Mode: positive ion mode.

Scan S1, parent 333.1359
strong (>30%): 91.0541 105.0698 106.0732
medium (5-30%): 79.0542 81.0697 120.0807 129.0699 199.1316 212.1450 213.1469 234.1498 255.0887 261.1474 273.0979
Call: Neutral losses: C6H6 to 255.0887. By mass alone: 120.0807 C8H10N+, 105.0698 C8H9+, 91.0541 C7H7+, 81.0697 C6H9+, 79.0542 C6H7+. Ranked ion formulas (unconfirmed): C18H22ClN2O2+, score 0.09. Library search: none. It comes off at 8.4 min.

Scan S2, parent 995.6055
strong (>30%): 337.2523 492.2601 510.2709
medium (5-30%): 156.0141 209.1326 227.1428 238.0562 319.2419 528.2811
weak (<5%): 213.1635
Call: Best ion formula, uncertain: C52H87N2O16+. It comes off at 8.6 min.

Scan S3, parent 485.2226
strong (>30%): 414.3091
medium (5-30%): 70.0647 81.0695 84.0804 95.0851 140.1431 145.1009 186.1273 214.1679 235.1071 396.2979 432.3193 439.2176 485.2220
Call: Neutral losses: CH2O2 to 439.2176. By mass alone: 140.1431 C9H18N+, 95.0851 C7H11+, 84.0804 C5H10N+, 81.0695 C6H9+, 70.0647 C4H8N+. Formula: undetermined. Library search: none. It comes off at 8.6 min.

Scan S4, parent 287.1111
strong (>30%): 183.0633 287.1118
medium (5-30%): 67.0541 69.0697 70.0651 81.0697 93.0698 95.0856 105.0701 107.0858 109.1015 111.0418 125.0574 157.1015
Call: Neutral losses: C6H10O5 to 125.0574. By mass alone: 157.1015 C12H13+, 105.0701 C8H9+, 95.0856 C7H11+, 81.0697 C6H9+, 70.0651 C4H8N+. Formula: undetermined. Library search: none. It comes off at 8.3 min.

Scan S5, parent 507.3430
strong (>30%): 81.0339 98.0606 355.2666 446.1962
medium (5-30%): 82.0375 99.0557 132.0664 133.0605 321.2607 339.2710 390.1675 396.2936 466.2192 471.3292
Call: Main product ions: 98.0606 C5H8NO+, 81.0339 C5H5O+. Best ion formula, uncertain: C28H47N2O6+. It comes off at 8.4 min.

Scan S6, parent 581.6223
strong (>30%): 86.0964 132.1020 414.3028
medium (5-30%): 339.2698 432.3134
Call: By mass alone: 132.1020 C6H14NO2+, 86.0964 C5H12N+. Formula: undetermined. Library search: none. It comes off at 8.6 min.

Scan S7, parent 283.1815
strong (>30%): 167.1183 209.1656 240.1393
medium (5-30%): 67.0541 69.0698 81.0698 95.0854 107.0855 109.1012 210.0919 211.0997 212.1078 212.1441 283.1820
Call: Fragments: 240.1393 C16H18NO+, 167.1183 C9H15N2O+. Best ion formula, uncertain: C18H23N2O+. It comes off at 8.3 min.

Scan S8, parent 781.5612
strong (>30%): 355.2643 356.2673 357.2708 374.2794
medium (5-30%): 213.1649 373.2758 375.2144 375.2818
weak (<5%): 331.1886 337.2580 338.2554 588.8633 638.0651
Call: Best ion formula, uncertain: C48H77O8+. This spectrum alone may not be enough to confirm it. Some main peaks are unassigned, so the spectrum may be mixed. It comes off at 8.5 min.

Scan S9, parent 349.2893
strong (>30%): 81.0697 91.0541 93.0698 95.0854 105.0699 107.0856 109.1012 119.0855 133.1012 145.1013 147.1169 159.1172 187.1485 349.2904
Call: Assigned ions: 91.0541 C7H7+, 81.0697 C6H9+. Best ion formula, uncertain: C26H37+. It comes off at 8.3 min.

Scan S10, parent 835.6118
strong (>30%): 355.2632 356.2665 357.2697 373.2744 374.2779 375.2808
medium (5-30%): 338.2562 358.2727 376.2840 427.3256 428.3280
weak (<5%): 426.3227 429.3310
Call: Best ion formula, uncertain: C48H84NO10+. What was isolated is the M+1 isotope of that ion. It comes off at 8.5 min.

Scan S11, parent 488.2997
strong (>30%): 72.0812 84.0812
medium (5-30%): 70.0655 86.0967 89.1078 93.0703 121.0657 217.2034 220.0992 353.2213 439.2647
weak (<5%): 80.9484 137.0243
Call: By mass alone: 89.1078 C4H13N2+, 86.0967 C5H12N+, 84.0812 C5H10N+, 72.0812 C4H10N+, 70.0655 C4H8N+. Formula: undetermined. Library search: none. It comes off at 8.4 min.

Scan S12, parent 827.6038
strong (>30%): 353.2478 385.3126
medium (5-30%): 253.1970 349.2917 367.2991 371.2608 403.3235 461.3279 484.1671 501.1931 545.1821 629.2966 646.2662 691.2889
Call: Formula: undetermined. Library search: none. It comes off at 8.3 min.

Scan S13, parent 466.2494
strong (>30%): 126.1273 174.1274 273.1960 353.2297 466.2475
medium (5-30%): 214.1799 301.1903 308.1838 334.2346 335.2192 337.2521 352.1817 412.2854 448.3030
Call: By mass alone: 174.1274 C12H16N+, 126.1273 C8H16N+. Formula: undetermined. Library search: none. It comes off at 8.6 min.

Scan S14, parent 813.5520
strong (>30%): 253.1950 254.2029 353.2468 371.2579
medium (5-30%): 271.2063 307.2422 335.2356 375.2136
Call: [2M+H]+ of C24H38O5; probably 3-Dehydrocholic acid, CC(CCC(=O)O)C1CCC2C3C(O)CC4CC(=O)CCC4(C)C3CC(O)C12C or a near isomer. Likely class: Steroids and steroid derivatives. Another ion of the same compound would help confirm this. It comes off at 8.4 min.

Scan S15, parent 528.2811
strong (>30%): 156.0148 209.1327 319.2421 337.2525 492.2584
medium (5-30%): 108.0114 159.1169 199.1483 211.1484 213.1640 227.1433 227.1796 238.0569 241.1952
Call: Neutral losses: 2 H2O to 492.2584. Peaks explained: 492.2584 C26H38NO8+, 337.2525 C24H33O+, 319.2421 C24H31+, 156.0148 C2H6NO7+. Best ion formula, uncertain: C26H42NO10+. Likely class: Steroids and steroid derivatives. It comes off at 8.6 min.
Candidates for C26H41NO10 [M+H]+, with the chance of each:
CC(CCC(=O)NCC(=O)O)C1CCC2C3C(O)CC4CC(O)(O)C(O)(O)C(=O)C4(C)C3CC(O)C12C (20%)
not listed (80%)

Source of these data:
Species: Burkholderia
Mass spectrometer: Orbitrap ID-X
Method: Orbitrap ID-X LC-MS/MS
Extract: butanol
Medium: 2S4G
Study: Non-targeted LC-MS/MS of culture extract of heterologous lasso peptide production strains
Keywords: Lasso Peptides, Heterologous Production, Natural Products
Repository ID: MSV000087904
